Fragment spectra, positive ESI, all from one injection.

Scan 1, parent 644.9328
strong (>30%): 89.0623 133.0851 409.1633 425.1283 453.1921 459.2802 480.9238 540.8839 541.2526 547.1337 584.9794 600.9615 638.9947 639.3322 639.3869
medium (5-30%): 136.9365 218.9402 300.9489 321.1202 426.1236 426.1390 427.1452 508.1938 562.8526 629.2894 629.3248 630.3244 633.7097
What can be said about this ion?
Reads as inorganic or metal-containing ion. A better scan would help confirm this. Retention 28 s.

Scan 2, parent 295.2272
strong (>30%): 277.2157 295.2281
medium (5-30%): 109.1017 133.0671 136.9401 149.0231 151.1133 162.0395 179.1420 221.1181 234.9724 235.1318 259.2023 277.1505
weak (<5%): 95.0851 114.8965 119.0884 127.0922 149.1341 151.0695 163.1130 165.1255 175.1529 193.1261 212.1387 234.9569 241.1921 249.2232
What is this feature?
Likely formula C18H30O3 ([M+H]+, ion C18H31O3+). Retention 29 s.
Peaks: 95.0851 C7H11+; 109.1017 C8H13+; 179.1420 C12H19O+; 277.2157 C18H29O2+ loss of H2O; 295.2281 C18H31O3+ precursor

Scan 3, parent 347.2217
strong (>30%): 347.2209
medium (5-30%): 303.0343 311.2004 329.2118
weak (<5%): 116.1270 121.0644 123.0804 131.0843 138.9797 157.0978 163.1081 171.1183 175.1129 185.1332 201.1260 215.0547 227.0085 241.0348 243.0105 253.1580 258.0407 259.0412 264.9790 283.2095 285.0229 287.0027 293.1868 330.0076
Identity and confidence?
The ion is C21H31O4+. A better scan would help confirm this. Retention 29 s.

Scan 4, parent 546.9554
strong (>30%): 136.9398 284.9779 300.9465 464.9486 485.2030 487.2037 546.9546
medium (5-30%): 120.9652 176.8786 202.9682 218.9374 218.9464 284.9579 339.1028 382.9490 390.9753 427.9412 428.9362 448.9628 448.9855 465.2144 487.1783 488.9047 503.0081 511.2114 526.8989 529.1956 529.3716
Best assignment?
Reads as inorganic or metal-containing ion. A better scan would help confirm this. Retention 27 s.

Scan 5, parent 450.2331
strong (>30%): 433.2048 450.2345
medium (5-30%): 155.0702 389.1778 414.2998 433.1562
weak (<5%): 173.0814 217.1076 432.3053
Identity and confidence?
[M+NH4]+ of C20H32O10, probably 1,4,7,14,17,20-hexaoxacyclohexacosane-8,13,21,26-tetrone, O=C1CCCCC(=O)OCCOCCOC(=O)CCCCC(=O)OCCOCCO1. Likely class: Carboxylic acids and derivatives. Retention 30 s.
Peaks: 155.0702 C8H11O3+; 217.1076 C10H17O5+; 433.2048 C20H33O10+ loss of NH3; 450.2345 C20H36NO10+ precursor
Chance of each structure for C20H32O10 [M+NH4]+: 0.73 1,4,7,14,17,20-hexaoxacyclohexacosane-8,13,21,26-tetrone, O=C1CCCCC(=O)OCCOCCOC(=O)CCCCC(=O)OCCOCCO1; 0.27 other

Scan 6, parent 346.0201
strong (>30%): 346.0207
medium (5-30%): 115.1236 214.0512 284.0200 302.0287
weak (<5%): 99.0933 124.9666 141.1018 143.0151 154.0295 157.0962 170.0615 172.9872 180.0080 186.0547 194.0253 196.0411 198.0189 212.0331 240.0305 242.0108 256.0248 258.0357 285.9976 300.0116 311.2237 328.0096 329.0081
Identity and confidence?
Reads as metal adduct ion. Retention 29 s.

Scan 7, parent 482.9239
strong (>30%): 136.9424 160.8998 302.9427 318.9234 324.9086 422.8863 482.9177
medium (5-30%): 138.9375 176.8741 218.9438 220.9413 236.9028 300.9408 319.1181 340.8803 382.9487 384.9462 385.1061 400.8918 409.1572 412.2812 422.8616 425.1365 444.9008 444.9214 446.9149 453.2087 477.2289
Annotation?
Reads as inorganic or metal-containing ion. A better scan would help confirm this. Retention 27 s.

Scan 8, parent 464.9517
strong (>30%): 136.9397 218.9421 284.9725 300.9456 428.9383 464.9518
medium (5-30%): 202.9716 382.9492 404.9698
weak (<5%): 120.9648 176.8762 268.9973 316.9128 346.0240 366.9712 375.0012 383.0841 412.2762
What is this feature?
Reads as inorganic or metal-containing ion. Retention 27 s.

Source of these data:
Organism or sample type: Rattus norvegicus
This injection: treatment: untrained control; material: plasma; method: RP LC-QTOF; sex: Male; time: 4 week of age; strain: high capacity runner (HCR)
Project: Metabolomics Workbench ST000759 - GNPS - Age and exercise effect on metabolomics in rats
